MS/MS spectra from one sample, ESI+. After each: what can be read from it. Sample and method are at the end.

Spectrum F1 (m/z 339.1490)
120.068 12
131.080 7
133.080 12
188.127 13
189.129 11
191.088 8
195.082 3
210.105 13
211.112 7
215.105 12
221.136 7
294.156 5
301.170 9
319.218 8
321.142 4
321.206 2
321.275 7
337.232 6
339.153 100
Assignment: Ion formula probably C14H24N2NaO6+. Another ion of the same compound would help confirm this. Eluted at 2.3 min.

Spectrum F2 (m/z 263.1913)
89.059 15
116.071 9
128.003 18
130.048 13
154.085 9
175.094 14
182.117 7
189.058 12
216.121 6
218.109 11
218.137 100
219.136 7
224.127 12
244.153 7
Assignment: Formula: undetermined. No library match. Eluted at 2.1 min.

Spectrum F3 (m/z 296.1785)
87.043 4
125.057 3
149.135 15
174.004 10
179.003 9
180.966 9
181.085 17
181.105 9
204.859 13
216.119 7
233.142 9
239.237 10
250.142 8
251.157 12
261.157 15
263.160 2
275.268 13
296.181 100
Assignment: Precursor loses CH3NO to 251.157. By mass alone: 87.043 C4H7O2+. Formula: undetermined. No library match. Eluted at 3.6 min.

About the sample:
Organism: Homo sapiens
MS platform: maXis
Preparation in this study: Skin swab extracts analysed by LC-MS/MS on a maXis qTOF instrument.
Run details: material: skin swab extract
Title: skin swabs
Repository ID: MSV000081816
